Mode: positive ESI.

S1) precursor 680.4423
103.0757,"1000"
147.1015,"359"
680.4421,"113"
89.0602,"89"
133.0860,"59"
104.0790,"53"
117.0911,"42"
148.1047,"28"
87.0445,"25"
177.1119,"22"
Tentatively COCCOCCOCCOCCOCCOCCOCCOCCOCCOCCOCCOCCOCCOCCOC (C30H62O15, [M+NH4]+). Eluted at 3.3 min.
Peaks: 89.0602 C4H9O2+; 103.0757 C5H11O2+; 117.0911 C6H13O2+; 133.0860 C6H13O3+; 147.1015 C7H15O3+; 680.4421 precursor
Candidates for C30H62O15 [M+NH4]+, with the chance of each: COCCOCCOCCOCCOCCOCCOCCOCCOCCOCCOCCOCCOCCOCCOC (0.60); not listed (0.40)

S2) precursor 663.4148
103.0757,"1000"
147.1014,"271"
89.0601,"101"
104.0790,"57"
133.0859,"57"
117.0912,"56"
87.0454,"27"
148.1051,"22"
Tentatively COCCOCCOCCOCCOCCOCCOCCOCCOCCOCCOCCOCCOCCOCCOC (C30H62O15, [M+H]+). Class: Organooxygen compounds. Eluted at 3.3 min.
Peaks: 89.0601 C4H9O2+; 103.0757 C5H11O2+; 117.0912 C6H13O2+; 133.0859 C6H13O3+; 147.1014 C7H15O3+
Candidates for C30H62O15 [M+H]+, with the chance of each: COCCOCCOCCOCCOCCOCCOCCOCCOCCOCCOCCOCCOCCOCCOC (0.61); not listed (0.39)

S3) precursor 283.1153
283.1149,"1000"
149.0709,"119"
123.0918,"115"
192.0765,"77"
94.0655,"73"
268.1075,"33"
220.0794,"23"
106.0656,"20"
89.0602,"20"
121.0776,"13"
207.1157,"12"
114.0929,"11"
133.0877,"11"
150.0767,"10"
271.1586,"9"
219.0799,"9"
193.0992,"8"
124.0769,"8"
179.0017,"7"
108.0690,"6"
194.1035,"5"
Small ions: 124.0769 C7H10NO+, 106.0656 C7H8N+, 94.0655 C6H8N+, 89.0602 C4H9O2+. Commonly read as 89.0602 (polyethylene glycol unit), though other structures fit. No formula scored well. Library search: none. Eluted at 3.3 min.

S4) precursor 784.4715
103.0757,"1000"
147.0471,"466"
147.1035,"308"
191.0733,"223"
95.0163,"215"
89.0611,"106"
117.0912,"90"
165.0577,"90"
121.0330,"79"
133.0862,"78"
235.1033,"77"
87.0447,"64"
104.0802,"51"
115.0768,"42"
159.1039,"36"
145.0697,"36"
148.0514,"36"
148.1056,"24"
Small ions: 89.0611 C4H9O2+, 87.0447 C4H7O2+. No formula scored well. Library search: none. Eluted at 3.3 min.

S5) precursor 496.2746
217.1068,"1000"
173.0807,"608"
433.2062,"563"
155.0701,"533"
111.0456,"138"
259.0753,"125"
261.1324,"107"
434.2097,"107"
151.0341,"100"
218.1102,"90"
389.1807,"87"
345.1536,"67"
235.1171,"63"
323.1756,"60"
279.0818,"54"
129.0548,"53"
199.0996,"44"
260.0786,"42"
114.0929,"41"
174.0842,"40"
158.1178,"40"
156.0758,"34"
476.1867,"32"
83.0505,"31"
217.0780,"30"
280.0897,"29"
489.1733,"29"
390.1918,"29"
C22H42NO11+; most likely C22H38O11 as [M+NH4]+. No structure assigned. Eluted at 3.3 min.
Peaks: 111.0456 C6H7O2+; 129.0548 C6H9O3+; 173.0807 C8H13O4+; 217.1068 C10H17O5+; 235.1171 C10H19O6+; 259.0753 C18H11O2+; 261.1324 C12H21O6+; 433.2062 C20H33O10+ loss of C2H9NO

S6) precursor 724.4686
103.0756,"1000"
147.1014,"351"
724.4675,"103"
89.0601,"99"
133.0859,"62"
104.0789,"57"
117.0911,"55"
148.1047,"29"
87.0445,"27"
Tentatively COCCOCCOCCOCCOCCOCCOCCOCCOCCOCCOCCOCCOCCOCCOCCOC (C32H66O16, [M+NH4]+). Class: Organooxygen compounds. Eluted at 3.3 min.
Peaks: 89.0601 C4H9O2+; 103.0756 C5H11O2+; 117.0911 C6H13O2+; 133.0859 C6H13O3+; 147.1014 C7H15O3+; 724.4675 precursor
Candidates for C32H66O16 [M+NH4]+, with the chance of each: COCCOCCOCCOCCOCCOCCOCCOCCOCCOCCOCCOCCOCCOCCOCCOC (0.67); not listed (0.33)

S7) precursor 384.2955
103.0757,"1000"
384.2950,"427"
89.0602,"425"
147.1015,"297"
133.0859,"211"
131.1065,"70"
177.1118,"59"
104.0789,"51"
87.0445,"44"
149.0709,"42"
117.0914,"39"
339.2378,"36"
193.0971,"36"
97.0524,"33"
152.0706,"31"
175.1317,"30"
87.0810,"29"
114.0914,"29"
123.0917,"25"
C18H42NO7+; most likely C18H38O7 as [M+NH4]+. No structure assigned. Class: Organooxygen compounds. Eluted at 3.3 min.
Peaks: 87.0445 C4H7O2+; 89.0602 C4H9O2+; 103.0757 C5H11O2+; 131.1065 C7H15O2+; 133.0859 C6H13O3+; 147.1015 C7H15O3+; 177.1118 C8H17O4+; 384.2950 precursor
Candidates for C18H38O7 [M+NH4]+, with the chance of each: CCCCCOCCOCCOCCOCCOCCOCCOC (0.18); CCC(C)COCCOCCOCCOCCOCCOCCOC (0.14); CC(C)OCCOCCOCCOCCOCCOCCOC(C)C (0.06); COCCOCCOCCOCCOCCOCCOCCC(C)C (0.05); not listed (0.57)

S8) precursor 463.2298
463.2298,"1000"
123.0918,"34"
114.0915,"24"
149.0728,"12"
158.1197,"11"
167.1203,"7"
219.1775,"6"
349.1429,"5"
The ion is C20H40KO9+. Another ion of the same compound would help confirm this. Eluted at 3.3 min.

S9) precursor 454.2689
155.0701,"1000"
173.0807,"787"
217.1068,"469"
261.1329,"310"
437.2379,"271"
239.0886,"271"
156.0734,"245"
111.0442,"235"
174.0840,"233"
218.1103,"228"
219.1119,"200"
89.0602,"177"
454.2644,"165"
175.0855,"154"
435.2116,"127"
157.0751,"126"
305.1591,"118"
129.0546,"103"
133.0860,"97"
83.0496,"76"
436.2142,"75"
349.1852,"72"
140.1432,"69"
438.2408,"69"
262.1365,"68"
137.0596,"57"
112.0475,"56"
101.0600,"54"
Ion formula probably C20H40NO10+. Another ion of the same compound would help confirm this. Eluted at 3.4 min.
Peaks: 83.0496 C5H7O+; 89.0602 C4H9O2+; 101.0600 C5H9O2+; 111.0442 C6H7O2+; 129.0546 C6H9O3+; 133.0860 C6H13O3+; 137.0596 C8H9O2+; 173.0807 C8H13O4+; 217.1068 C10H17O5+; 261.1329 C12H21O6+; 305.1591 C14H25O7+; 349.1852 C16H29O8+; 437.2379 C20H37O10+ loss of NH3; 454.2644 precursor

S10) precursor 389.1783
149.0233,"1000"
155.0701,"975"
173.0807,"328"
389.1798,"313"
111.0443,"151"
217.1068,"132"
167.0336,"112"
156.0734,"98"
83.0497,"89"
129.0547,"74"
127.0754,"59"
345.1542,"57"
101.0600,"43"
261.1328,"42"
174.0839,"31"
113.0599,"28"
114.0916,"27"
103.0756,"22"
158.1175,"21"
Tentatively 1,4,7,14,17-pentaoxacyclotricosane-8,13,18,23-tetrone, O=C1CCCCC(=O)OCCOC(=O)CCCCC(=O)OCCOCCO1 (C18H28O9, [M+H]+). Eluted at 3.4 min.
Peaks: 83.0497 C5H7O+; 101.0600 C5H9O2+; 111.0443 C6H7O2+; 127.0754 C7H11O2+; 129.0547 C6H9O3+; 149.0233 C8H5O3+; 167.0336 C8H7O4+; 173.0807 C8H13O4+; 217.1068 C10H17O5+; 261.1328 C12H21O6+; 345.1542 C16H25O8+ loss of C2H4O; 389.1798 precursor
Candidates for C18H28O9 [M+H]+, with the chance of each: 1,4,7,14,17-pentaoxacyclotricosane-8,13,18,23-tetrone, O=C1CCCCC(=O)OCCOC(=O)CCCCC(=O)OCCOCCO1 (0.65); not listed (0.35)

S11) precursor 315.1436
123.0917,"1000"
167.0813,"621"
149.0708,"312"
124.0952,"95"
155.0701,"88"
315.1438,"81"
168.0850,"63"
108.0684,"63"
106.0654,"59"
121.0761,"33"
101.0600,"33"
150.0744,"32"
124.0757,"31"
Small ions: 106.0654 C7H8N+. Ranked ion formulas (unconfirmed): C16H19N4O3+, score 0.18. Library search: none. Eluted at 3.4 min.

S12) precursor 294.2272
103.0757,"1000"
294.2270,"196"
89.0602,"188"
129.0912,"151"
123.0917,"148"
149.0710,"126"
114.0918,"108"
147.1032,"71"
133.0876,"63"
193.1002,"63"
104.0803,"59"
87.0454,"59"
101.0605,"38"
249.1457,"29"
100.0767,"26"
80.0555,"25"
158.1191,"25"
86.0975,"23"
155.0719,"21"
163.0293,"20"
Ion formula probably C14H32NO5+. Eluted at 3.4 min.
Peaks: 87.0454 C4H7O2+; 89.0602 C4H9O2+; 103.0757 C5H11O2+; 114.0918 C6H12NO+; 129.0912 C7H13O2+; 133.0876 C6H13O3+; 147.1032 C7H15O3+; 294.2270 precursor

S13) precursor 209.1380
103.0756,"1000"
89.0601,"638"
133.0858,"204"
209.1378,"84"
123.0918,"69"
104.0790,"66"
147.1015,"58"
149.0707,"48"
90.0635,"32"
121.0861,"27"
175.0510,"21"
Tentatively COCCOCCOCCOCCO or a related isomer (C9H20O5, [M+H]+). Class: Organooxygen compounds. Eluted at 3.4 min.
Peaks: 89.0601 C4H9O2+; 103.0756 C5H11O2+; 133.0858 C6H13O3+ loss of C3H8O2; 147.1015 C7H15O3+ loss of C2H6O2; 209.1378 precursor
Candidates for C9H20O5 [M+H]+, with the chance of each: COCCOCCOCCOCCO (0.49); not listed (0.51)

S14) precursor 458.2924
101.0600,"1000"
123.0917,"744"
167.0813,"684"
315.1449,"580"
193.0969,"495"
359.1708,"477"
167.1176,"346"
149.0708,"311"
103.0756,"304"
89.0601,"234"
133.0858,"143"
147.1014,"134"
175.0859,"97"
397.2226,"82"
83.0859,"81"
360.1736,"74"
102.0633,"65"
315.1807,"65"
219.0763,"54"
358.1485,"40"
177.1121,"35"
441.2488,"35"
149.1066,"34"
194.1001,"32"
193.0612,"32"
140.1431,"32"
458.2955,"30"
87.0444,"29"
Ion formula probably C20H44NO10+. A better scan would help confirm this. Much of the strong signal is not assigned to this ion. Eluted at 3.4 min.

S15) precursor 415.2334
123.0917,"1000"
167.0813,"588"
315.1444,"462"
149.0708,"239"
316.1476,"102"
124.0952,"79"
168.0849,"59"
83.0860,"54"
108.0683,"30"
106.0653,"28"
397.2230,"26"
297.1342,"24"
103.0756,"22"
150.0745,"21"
Ion formula probably C22H31N4O4+. Eluted at 3.4 min.
Peaks: 83.0860 C6H11+; 123.0917 C7H11N2+; 149.0708 C8H9N2O+; 167.0813 C8H11N2O2+; 315.1444 C16H19N4O3+

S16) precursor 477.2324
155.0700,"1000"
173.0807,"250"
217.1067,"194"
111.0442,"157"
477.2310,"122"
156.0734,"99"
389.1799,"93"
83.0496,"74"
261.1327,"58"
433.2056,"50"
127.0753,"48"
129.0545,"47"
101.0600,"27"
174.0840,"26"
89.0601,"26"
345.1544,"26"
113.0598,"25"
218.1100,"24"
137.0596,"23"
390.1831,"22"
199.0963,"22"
C22H37O11+; most likely C22H36O11 as [M+H]+. No structure assigned. Eluted at 3.4 min.
Peaks: 83.0496 C5H7O+; 111.0442 C6H7O2+; 127.0753 C7H11O2+; 129.0545 C6H9O3+; 173.0807 C8H13O4+; 217.1067 C10H17O5+; 261.1327 C12H21O6+; 389.1799 C18H29O9+ loss of C4H8O2; 433.2056 C20H33O10+ loss of C2H4O; 477.2310 precursor
Candidates for C22H36O11 [M+H]+, with the chance of each: O=C1CCCCC(=O)OCCOCCOC(=O)CCCCC(=O)OCCOCCOCCO1 (in silico) (0.20); not listed (0.80)

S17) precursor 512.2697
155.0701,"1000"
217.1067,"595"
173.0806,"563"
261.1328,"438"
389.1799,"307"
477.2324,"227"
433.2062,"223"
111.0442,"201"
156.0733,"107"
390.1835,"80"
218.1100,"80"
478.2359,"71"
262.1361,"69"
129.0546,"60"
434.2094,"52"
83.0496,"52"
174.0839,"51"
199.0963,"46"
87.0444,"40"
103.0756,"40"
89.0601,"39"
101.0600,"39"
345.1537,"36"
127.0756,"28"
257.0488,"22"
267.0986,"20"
Ion formula probably C22H42NO12+. Eluted at 3.4 min.
Peaks: 83.0496 C5H7O+; 87.0444 C4H7O2+; 111.0442 C6H7O2+; 129.0546 C6H9O3+; 173.0806 C8H13O4+; 199.0963 C10H15O4+; 217.1067 C10H17O5+; 261.1328 C12H21O6+; 433.2062 C20H33O10+ loss of C2H9NO2; 477.2324 C22H37O11+ loss of H2O + NH3
Candidates for C22H38O12 [M+NH4]+, with the chance of each: O=C(CCCCC(=O)OCCOC(=O)CCCCC(=O)OCCOCCO)OCCOCCO (in silico) (0.15); not listed (0.85)

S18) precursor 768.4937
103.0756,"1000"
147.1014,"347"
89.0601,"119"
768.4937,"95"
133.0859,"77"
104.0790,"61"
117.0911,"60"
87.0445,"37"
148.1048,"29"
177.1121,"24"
Tentatively COCCOCCOCCOCCOCCOCCOCCOCCOCCOCCOCCOCCOCCOCCOCCOCCOC (C34H70O17, [M+NH4]+). Class: Organooxygen compounds. Eluted at 3.4 min.
Peaks: 89.0601 C4H9O2+; 103.0756 C5H11O2+; 117.0911 C6H13O2+; 133.0859 C6H13O3+; 147.1014 C7H15O3+; 768.4937 precursor
Candidates for C34H70O17 [M+NH4]+, with the chance of each: COCCOCCOCCOCCOCCOCCOCCOCCOCCOCCOCCOCCOCCOCCOCCOCCOC (0.64); not listed (0.36)

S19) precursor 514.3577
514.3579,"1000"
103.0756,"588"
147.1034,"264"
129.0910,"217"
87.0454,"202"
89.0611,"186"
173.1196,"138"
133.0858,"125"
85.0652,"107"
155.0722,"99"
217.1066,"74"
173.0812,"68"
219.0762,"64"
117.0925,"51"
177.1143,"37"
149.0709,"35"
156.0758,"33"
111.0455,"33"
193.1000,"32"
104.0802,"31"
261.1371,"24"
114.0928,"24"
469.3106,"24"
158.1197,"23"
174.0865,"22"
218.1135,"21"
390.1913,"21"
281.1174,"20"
Small ions: 117.0925 C6H13O2+, 111.0455 C6H7O2+, 89.0611 C4H9O2+, 87.0454 C4H7O2+. Commonly read as 89.0611 (polyethylene glycol unit), though other structures fit. No formula scored well. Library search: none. Eluted at 3.4 min.

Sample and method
Organism or sample type: Homo sapiens
Mass spectrometer: Q Exactive
Study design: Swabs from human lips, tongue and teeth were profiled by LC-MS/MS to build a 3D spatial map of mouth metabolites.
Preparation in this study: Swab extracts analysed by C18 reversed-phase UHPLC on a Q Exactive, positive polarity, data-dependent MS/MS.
Method: C18 RP-UHPLC, Q Exactive, positive mode
Material: mouth swab
Study: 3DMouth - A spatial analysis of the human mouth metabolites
